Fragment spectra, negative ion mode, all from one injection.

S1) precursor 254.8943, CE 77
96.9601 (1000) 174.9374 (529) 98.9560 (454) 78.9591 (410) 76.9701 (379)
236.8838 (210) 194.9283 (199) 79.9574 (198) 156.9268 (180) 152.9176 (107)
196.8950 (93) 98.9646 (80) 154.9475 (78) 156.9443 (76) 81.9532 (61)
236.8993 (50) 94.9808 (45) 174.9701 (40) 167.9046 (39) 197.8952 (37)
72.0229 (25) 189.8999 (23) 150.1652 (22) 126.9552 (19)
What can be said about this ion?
Reads as inorganic or metal-containing ion. Estimated probability 0.80. The spectrum may be mixed. Eluted at 7.7 min.

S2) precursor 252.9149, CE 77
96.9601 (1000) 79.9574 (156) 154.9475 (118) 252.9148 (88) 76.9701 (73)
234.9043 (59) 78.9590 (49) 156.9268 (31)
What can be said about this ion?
Reads as inorganic or metal-containing ion. Estimated probability 0.80. Eluted at 7.6 min.

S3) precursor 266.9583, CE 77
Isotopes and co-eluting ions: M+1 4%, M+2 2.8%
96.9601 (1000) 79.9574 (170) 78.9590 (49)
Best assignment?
Reads as inorganic or metal-containing ion. Estimated probability 0.80. Eluted at 7.7 min.

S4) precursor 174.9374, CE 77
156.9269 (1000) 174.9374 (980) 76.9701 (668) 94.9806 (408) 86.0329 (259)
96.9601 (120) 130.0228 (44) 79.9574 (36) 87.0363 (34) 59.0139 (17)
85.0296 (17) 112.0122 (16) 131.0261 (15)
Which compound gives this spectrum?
Reads as inorganic or metal-containing ion. Estimated probability 0.80. Eluted at 7.6 min.

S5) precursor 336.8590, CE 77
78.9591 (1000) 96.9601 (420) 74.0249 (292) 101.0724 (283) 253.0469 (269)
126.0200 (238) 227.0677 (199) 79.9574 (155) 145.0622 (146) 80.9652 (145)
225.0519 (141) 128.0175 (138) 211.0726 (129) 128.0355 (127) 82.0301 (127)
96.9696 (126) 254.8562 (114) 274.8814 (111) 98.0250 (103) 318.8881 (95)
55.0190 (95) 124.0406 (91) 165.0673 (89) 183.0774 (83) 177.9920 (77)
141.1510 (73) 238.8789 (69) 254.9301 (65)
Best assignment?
Reads as inorganic or metal-containing ion. This scan alone may not settle the call. Estimated probability 0.78. Eluted at 7.7 min.

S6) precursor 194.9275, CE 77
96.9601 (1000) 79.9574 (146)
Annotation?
Reads as inorganic or metal-containing ion. This scan alone may not settle the call. Estimated probability 0.78. Eluted at 7.6 min.

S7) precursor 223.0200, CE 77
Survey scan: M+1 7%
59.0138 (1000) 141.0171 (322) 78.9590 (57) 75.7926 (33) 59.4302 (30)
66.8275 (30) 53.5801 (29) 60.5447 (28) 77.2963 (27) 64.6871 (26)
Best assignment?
Reads as salt cluster ion (C6H9O6Na2-). Estimated probability 0.97. Eluted at 7.6 min.

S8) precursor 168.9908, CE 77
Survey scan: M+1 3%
96.9697 (1000)(H2O4P- (C3H4O2 lost)) 78.9591 (778)(O3P- (C3H6O3 lost)) 168.9899 (13)(C3H6O6P- precursor)
Identity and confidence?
Tentatively Glyceraldehyde 3-phosphate, O=CC(O)COP(=O)(O)O (C3H7O6P, [M-H]-). Estimated probability 0.61. Eluted at 7.7 min.
Possible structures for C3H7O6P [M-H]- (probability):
Glyceraldehyde 3-phosphate, O=CC(O)COP(=O)(O)O: 0.61
none of these: 0.39

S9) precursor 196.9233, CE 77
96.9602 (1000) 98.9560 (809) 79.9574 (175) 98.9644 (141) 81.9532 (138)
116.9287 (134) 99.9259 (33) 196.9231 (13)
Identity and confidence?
Reads as inorganic or metal-containing ion. Estimated probability 0.80. Eluted at 7.6 min.

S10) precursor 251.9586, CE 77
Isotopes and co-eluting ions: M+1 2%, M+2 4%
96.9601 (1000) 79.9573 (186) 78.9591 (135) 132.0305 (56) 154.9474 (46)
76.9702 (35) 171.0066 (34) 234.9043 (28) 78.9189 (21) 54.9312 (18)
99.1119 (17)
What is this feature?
Reads as inorganic or metal-containing ion. Estimated probability 0.80. Eluted at 7.7 min.

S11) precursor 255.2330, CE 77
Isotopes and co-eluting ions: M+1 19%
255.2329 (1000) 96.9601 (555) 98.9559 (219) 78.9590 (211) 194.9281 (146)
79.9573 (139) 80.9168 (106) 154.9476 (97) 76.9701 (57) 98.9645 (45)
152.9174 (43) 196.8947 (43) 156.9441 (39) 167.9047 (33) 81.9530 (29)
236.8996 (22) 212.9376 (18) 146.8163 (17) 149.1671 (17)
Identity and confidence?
Ion formula C16H31O2-; adduct and structure open. This scan alone may not settle the call. Much of the strong signal is not assigned to this ion. Eluted at 7.6 min.

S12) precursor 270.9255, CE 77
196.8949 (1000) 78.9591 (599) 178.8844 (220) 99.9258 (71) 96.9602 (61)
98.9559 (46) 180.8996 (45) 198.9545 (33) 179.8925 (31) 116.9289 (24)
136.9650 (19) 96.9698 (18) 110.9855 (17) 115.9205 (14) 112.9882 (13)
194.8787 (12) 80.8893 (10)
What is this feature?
Reads as inorganic or metal-containing ion. Estimated probability 0.80. The spectrum may be mixed. Eluted at 7.7 min.

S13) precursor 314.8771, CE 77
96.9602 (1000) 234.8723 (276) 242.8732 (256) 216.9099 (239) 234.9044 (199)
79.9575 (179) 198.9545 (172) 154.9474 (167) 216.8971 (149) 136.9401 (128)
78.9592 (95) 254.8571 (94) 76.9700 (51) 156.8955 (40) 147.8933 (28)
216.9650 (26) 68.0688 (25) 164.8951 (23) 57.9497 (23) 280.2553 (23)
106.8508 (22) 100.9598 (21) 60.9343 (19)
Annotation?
Reads as inorganic or metal-containing ion. Estimated probability 0.80. Eluted at 7.7 min.

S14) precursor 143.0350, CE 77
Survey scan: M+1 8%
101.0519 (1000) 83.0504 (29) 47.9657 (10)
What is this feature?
Best ion formula, uncertain: C6H7O4-. Much of the strong signal is not assigned to this ion. Eluted at 7.7 min.

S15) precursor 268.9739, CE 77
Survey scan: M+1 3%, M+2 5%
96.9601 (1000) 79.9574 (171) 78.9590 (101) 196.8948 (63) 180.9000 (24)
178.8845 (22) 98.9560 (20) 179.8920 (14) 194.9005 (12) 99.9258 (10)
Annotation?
Reads as inorganic or metal-containing ion. Estimated probability 0.80. Eluted at 7.7 min.

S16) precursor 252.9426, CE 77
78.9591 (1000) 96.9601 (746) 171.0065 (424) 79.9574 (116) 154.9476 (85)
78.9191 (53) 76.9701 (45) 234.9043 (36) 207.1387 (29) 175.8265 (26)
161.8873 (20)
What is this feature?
Reads as inorganic or metal-containing ion. Estimated probability 0.80. The spectrum may be mixed. Eluted at 7.7 min.

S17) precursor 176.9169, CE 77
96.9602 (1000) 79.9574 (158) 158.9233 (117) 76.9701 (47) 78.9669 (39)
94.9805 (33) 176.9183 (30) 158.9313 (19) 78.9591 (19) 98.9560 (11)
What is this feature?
Reads as inorganic or metal-containing ion. Estimated probability 0.80. Eluted at 7.7 min.

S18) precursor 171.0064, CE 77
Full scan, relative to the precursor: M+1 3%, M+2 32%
78.9591 (1000)(O3P- (C3H8O3 lost)) 171.0065 (109)(C3H8O6P- precursor) 96.9697 (52)(H2O4P- (C3H6O2 lost))
Annotation?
Tentatively Glycerol 3-phosphate, O=P(O)(O)OCC(O)CO (C3H9O6P, [M-H]-). Estimated probability 0.53. Eluted at 7.7 min.
Possible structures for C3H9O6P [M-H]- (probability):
Glycerol 3-phosphate, O=P(O)(O)OCC(O)CO: 0.53
Glycerol 2-phosphate, O=P(O)(O)OC(CO)CO: 0.23
none of these: 0.24

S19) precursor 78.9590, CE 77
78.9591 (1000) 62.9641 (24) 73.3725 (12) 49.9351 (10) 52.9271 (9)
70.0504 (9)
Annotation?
Ion formula O3P-; adduct and structure open. Possibly formed in the source. Eluted at 7.6 min.

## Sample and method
Species: Mus musculus
Mass spectrometer: Thermo orbitrap exploris 240
Study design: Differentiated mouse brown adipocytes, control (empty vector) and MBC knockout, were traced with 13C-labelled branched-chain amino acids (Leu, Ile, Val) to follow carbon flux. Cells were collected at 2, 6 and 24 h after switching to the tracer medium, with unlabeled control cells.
Sample: material: differentiated brown adipocytes; treatment: 13C-labelled BCAA (Leu, Ile, Val) tracer; time: 2 h; genotype: MBC knockout; Cell
Data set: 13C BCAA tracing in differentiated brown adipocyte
